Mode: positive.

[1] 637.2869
259.1080   28
329.1137   31
380.1606   110 C21H22N3O4+
398.1713   521 C21H24N3O5+
398.2215   35
404.1619   63 C23H22N3O4+
422.1721   182 C23H24N3O5+
432.1557   63 C24H22N3O5+
450.1663   213 C24H24N3O6+ loss of C9H17NO3
468.1769   999 C24H26N3O7+ loss of C9H15NO2
539.2701   40
576.3909   21
589.2667   47 C32H37N4O7+ loss of CH4O2
619.2751   57 C33H39N4O8+ loss of H2O
Assignment: Ion formula probably C33H41N4O9+. This ion alone may not settle the call. (p = 0.74). Retention time: 360 s.

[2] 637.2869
64.0285   22
146.8677   21
206.8060   26
259.1080   25
329.1126   25
380.1602   91 C21H22N3O4+
398.1709   568 C21H24N3O5+
404.1607   63 C23H22N3O4+
422.1714   248 C23H24N3O5+
432.1561   65 C24H22N3O5+
450.1674   236 C24H24N3O6+ loss of C9H17NO3
468.1768   999 C24H26N3O7+ loss of C9H15NO2
589.2613   46
Assignment: Ion formula probably C33H41N4O9+. This ion alone may not settle the call. (p = 0.72). Retention time: 361 s.

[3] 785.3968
61.0292   55 C2H5O2+
81.0707   56 C6H9+
83.0861   48 C6H11+
85.0293   132 C4H5O2+
91.0397   76 C3H7O3+
97.0290   75 C5H5O2+
127.0387   83 C6H7O3+
133.1015   50 C10H13+
145.0500   56 C6H9O4+
163.0603   51 C6H11O5+
169.1013   54 C13H13+
183.1170   50 C14H15+
223.1494   63 C17H19+
257.1531   51 C17H21O2+
285.1873   61
333.2223   123 C24H29O+
341.2471   97 C23H33O2+
351.2315   433 C24H31O2+
369.2419   304 C24H33O3+
387.2527   136 C24H35O4+
443.2792   999 C27H39O5+
461.2888   659 C27H41O6+
Assignment: Ion formula probably C39H61O16+. (p = 0.82). Retention time: 362 s.

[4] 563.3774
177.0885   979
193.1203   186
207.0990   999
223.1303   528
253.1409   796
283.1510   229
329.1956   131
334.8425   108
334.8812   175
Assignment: Ranked ion formulas (unconfirmed): C27H56NaO10+ (80% of fragment height). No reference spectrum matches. Retention time: 362 s.

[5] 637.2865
79.9150   20
246.9430   26
319.2911   25
329.1126   40 C17H17N2O5+
334.8553   45
334.8921   40
380.1596   65 C21H22N3O4+
398.1716   426 C21H24N3O5+
404.1592   56 C23H22N3O4+
421.1176   28
422.1704   181 C23H24N3O5+
432.1550   50 C24H22N3O5+
450.1670   181 C24H24N3O6+ loss of C9H17NO3
468.1768   999 C24H26N3O7+ loss of C9H15NO2
589.2671   41 C32H37N4O7+ loss of CH4O2
Assignment: Ion formula probably C33H41N4O9+. This ion alone may not settle the call. (p = 0.70). Retention time: 363 s.

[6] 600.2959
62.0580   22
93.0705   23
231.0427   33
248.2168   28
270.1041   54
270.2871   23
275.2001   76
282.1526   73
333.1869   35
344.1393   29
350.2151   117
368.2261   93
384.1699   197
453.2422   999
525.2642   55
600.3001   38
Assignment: Ion formula probably C27H47NNaO12+. This ion alone may not settle the call. Retention time: 363 s.

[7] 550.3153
51.9478   29
62.9920   27
73.0264   31
82.9185   40
86.0967   40
97.0614   28
104.1074   551 C5H14NO+
107.0964   30
151.9571   30
177.0874   33
184.0735   999 C5H15NO4P+
207.0997   38
253.2514   36
300.1416   34
334.8397   70
334.8784   85
532.3071   95
550.3148   114 C26H49NO9P+ precursor
Assignment: C26H49NO9P+; most likely C26H48NO9P as [M+H]+. No structure assigned. A better scan would help confirm this. (p = 0.70). Retention time: 363 s.

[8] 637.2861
82.9227   42
171.0947   37
175.9112   32
334.8557   126
334.8990   57
334.9122   52
380.1613   72 C21H22N3O4+
398.1715   420 C21H24N3O5+
416.3369   39
422.1707   164 C23H24N3O5+
432.1538   45
450.1668   174 C24H24N3O6+ loss of C9H17NO3
468.1776   999 C24H26N3O7+ loss of C9H15NO2
482.1187   36
539.2609   37
581.0574   36
589.2640   48 C32H37N4O7+ loss of CH4O2
623.9473   38
Assignment: Ion formula probably C33H41N4O9+. This ion alone may not settle the call. (p = 0.67). Retention time: 363 s.

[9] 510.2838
67.0551   216 C5H7+
71.0861   237 C5H11+
81.0706   196 C6H9+
93.0702   228 C7H9+
95.0860   161 C7H11+
99.0810   438 C6H11O+
121.1015   150 C9H13+
135.1171   153 C10H15+
149.1324   306 C11H17+
151.1118   239 C10H15O+
161.1325   152 C12H17+
163.1117   158 C11H15O+
195.1386   159 C12H19O2+
241.1948   161 C18H25+
259.2071   156 C18H27O+
269.1747   999 C15H25O4+
277.2167   411 C18H29O2+
333.2423   458 C21H33O3+ loss of C2H12NO6P
351.2530   985 C21H35O4+ loss of C2H10NO5P
369.2638   507 C21H37O5+ loss of C2H8NO4P
392.1836   318 C17H31NO7P+ loss of C6H14O2
474.2600   134 C23H41NO7P+ loss of 2 H2O
Assignment: Ion formula probably C23H45NO9P+. (p = 0.50). Retention time: 364 s.

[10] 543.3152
319.2609   305 C19H36NaO2+
381.2614   999 C20H38NaO5+ loss of C6H10O5
543.3152   606 C26H48NaO10+ precursor
Assignment: Ion formula probably C26H48NaO10+. (p = 0.54). Retention time: 364 s.

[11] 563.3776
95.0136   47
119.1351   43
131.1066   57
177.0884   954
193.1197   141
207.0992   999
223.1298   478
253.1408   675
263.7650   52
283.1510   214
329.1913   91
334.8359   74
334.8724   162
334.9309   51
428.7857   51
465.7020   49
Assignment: Ranked ion formulas (unconfirmed): C27H56NaO10+ (70% of fragment height). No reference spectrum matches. Retention time: 364 s.

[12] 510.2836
71.0863   249 C5H11+
81.0706   173 C6H9+
83.0861   129 C6H11+
93.0705   187 C7H9+
95.0859   147 C7H11+
99.0810   357 C6H11O+
147.1170   119 C11H15+
149.1327   276 C11H17+
151.1123   187 C10H15O+
163.1121   172 C11H15O+
171.1168   127 C13H15+
179.1429   139 C12H19O+
195.1382   194 C12H19O2+
238.1803   153 C14H24NO2+
241.1953   155 C18H25+
259.2052   167 C18H27O+
269.1750   999 C15H25O4+
277.2158   331 C18H29O2+
333.2433   327 C21H33O3+ loss of C2H12NO6P
351.2531   922 C21H35O4+ loss of C2H10NO5P
369.2628   551 C21H37O5+ loss of C2H8NO4P
392.1843   368 C17H31NO7P+ loss of C6H14O2
Assignment: Ion formula probably C23H45NO9P+. (p = 0.50). Retention time: 365 s.

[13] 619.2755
65.0746   34
122.0967   999 C8H12N+
150.0912   92 C9H12NO+
164.0707   76 C9H10NO2+
181.0969   129 C9H13N2O2+
191.0809   49 C10H11N2O2+
248.0917   57 C13H14NO4+
261.0874   97 C13H13N2O4+
277.8726   49
307.1285   88 C15H19N2O5+
398.1677   60
438.1981   82 C31H24N3+ loss of C2H15NO8
470.1927   132 C24H28N3O7+ loss of C9H11NO
482.1884   70
571.2558   93 C32H35N4O6+ loss of CH4O2
573.2697   83 C32H37N4O6+ loss of CH2O2
585.1514   55
589.2645   318 C32H37N4O7+ loss of CH2O
601.2668   107 C33H37N4O7+ loss of H2O
619.2790   343 C33H39N4O8+ precursor
Assignment: C33H39N4O8+; most likely C33H38N4O8 as [M+H]+. No structure assigned. (p = 0.86). Retention time: 365 s.

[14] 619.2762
122.0967   999 C8H12N+
150.0913   88 C9H12NO+
164.0710   66 C9H10NO2+
181.0976   115 C9H13N2O2+
191.0811   52 C10H11N2O2+
261.0873   44 C13H13N2O4+
272.0918   55 C15H14NO4+
305.1127   49 C15H17N2O5+
307.1289   75 C15H19N2O5+
333.1086   34
334.8371   49
334.8782   71
398.1721   77 C21H24N3O5+
438.2034   35
456.2136   41 C24H30N3O6+ loss of C9H9NO2
464.1830   52 C25H26N3O6+ loss of C8H13NO2
470.1922   129 C24H28N3O7+ loss of C9H11NO
571.2584   106 C32H35N4O6+ loss of CH4O2
573.2700   36
589.2649   423 C32H37N4O7+ loss of CH2O
601.2656   59 C33H37N4O7+ loss of H2O
619.2755   600 C33H39N4O8+ precursor
Assignment: C33H39N4O8+; most likely C33H38N4O8 as [M+H]+. No structure assigned. (p = 0.84). Retention time: 366 s.

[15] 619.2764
122.0967   999 C8H12N+
150.0915   109 C9H12NO+
164.0705   74 C9H10NO2+
181.0972   131 C9H13N2O2+
191.0819   62 C10H11N2O2+
248.0914   40
261.0869   129 C13H13N2O4+
307.1285   73 C15H19N2O5+
333.1104   46
398.1713   59 C21H24N3O5+
428.2201   50
438.2013   52 C24H28N3O5+ loss of C9H11NO3
454.1946   51
456.2120   49 C24H30N3O6+ loss of C9H9NO2
464.1787   57
470.1937   114 C24H28N3O7+ loss of C9H11NO
571.2574   69 C32H35N4O6+ loss of CH4O2
573.2693   51 C32H37N4O6+ loss of CH2O2
589.2620   173
591.2846   44 C32H39N4O7+ loss of CO
601.2661   79 C33H37N4O7+ loss of H2O
619.2759   290 C33H39N4O8+ precursor
Assignment: C33H39N4O8+; most likely C33H38N4O8 as [M+H]+. No structure assigned. (p = 0.76). Retention time: 367 s.

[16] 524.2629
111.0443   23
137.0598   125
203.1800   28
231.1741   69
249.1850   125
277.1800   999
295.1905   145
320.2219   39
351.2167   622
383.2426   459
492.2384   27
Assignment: Neutral losses: C2H8NO4P to 383.2426. Ranked ion formulas (unconfirmed): C30H38NO7+ (100% of fragment height); C23H43NO10P+ (100% of fragment height). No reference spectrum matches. Retention time: 368 s.

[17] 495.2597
85.0291   233 C4H5O2+
121.1016   165 C9H13+
123.0812   88 C8H11O+
127.0392   90 C6H7O3+
133.1014   301 C10H13+
137.0963   126 C9H13O+
147.1172   93 C11H15+
151.1120   458 C10H15O+
163.1118   187 C11H15O+
181.1227   384 C11H17O2+
209.1169   82 C12H17O3+
241.1950   406 C18H25+
251.1796   156 C19H23+
259.2051   260 C18H27O+
269.1905   377 C19H25O+
287.2012   921 C19H27O2+
297.1848   146 C20H25O2+ loss of C6H14O7
305.2112   328 C19H29O3+ loss of C7H10O6
307.7116   90
315.1976   380
333.2062   999 C20H29O4+ loss of C6H10O5
495.2556   376 C26H39O9+ precursor
Assignment: Ion formula probably C26H39O9+. This ion alone may not settle the call. (p = 0.59). Retention time: 369 s.

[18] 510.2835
62.0608   166 C2H8NO+
67.0550   122 C5H7+
71.0863   179 C5H11+
81.0705   179 C6H9+
99.0808   219 C6H11O+
133.1016   131 C10H13+
149.1325   188 C11H17+
151.1118   167 C10H15O+
159.1174   145 C12H15+
177.1272   144 C12H17O+
179.1435   123 C12H19O+
195.1385   132 C12H19O2+
259.2051   138 C18H27O+
269.1751   999 C15H25O4+
277.2159   228 C18H29O2+
333.2425   255 C21H33O3+ loss of C2H12NO6P
334.8752   210
351.2532   569 C21H35O4+ loss of C2H10NO5P
369.2643   591 C21H37O5+ loss of C2H8NO4P
374.1739   231
392.1825   651 C17H31NO7P+ loss of C6H14O2
474.2643   166 C23H41NO7P+ loss of 2 H2O
Assignment: Ion formula probably C23H45NO9P+. (p = 0.50). Retention time: 369 s.

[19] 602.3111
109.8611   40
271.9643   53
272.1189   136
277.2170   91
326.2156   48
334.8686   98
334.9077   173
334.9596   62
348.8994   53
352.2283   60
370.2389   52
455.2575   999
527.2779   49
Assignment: Ranked ion formulas (unconfirmed): C31H49NNaO7S+ (67% of fragment height). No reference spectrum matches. Retention time: 374 s.

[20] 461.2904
67.0549   126 C5H7+
79.0548   96 C6H7+
81.0341   162 C5H5O+
81.0705   177 C6H9+
83.0863   92 C6H11+
93.0704   109 C7H9+
95.0494   66 C6H7O+
105.0705   72 C8H9+
107.0857   57 C8H11+
119.0858   71 C9H11+
121.1016   141 C9H13+
133.1013   73 C10H13+
137.1328   103 C10H17+
149.1328   119 C11H17+
159.1163   66 C12H15+
193.1232   149 C12H17O2+
334.8697   195
351.2312   66 C24H31O2+ loss of C3H10O4
369.2419   188 C24H33O3+ loss of C3H8O3
387.2512   99
443.2779   150 C27H39O5+ loss of H2O
461.2892   999 C27H41O6+ precursor
Assignment: Ion formula probably C27H41O6+. (p = 0.81). Retention time: 374 s.

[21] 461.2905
67.0549   55 C5H7+
81.0342   134 C5H5O+
81.0705   104 C6H9+
83.0861   86 C6H11+
93.0704   67 C7H9+
95.0863   55 C7H11+
107.0858   69 C8H11+
121.1011   51 C9H13+
137.1326   240 C10H17+
149.1326   150 C11H17+
155.1431   234 C10H19O+
159.1169   55 C12H15+
175.1116   67 C12H15O+
193.1225   202 C12H17O2+
195.1382   53 C12H19O2+
341.2467   53 C23H33O2+ loss of C4H8O4
369.2422   98 C24H33O3+ loss of C3H8O3
417.2627   49 C25H37O5+ loss of C2H4O
425.3402   57
443.2780   96 C27H39O5+ loss of H2O
443.3519   86
461.2904   999 C27H41O6+ precursor
Assignment: Ion formula probably C27H41O6+. (p = 0.81). Retention time: 376 s.

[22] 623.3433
81.0341   112 C5H5O+
81.0706   169 C6H9+
82.9149   67
83.0864   78 C6H11+
91.1214   77
93.0707   69 C7H9+
95.0858   128 C7H11+
107.0858   77 C8H11+
109.0291   91 C6H5O2+
137.1328   999 C10H17+
149.1328   129 C11H17+
155.1432   425 C10H19O+
193.1221   255 C12H17O2+
211.1331   254 C12H19O3+
227.1286   104 C12H19O4+
267.1590   143 C15H23O4+
334.8911   275
334.9502   107
461.2915   98 C27H41O6+ loss of C6H10O5
490.7274   88
503.3006   118 C29H43O7+ loss of C4H8O4
623.3414   329 C33H51O11+ precursor
Assignment: Ion formula probably C33H51O11+. (p = 0.64). Retention time: 376 s.

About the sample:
Organism: Picea glauca
MS platform: Orbitrap Fusion
Material: leaf
Setting: botanical garden, adult live plants
Title: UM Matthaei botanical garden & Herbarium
Keywords: Plant peptides
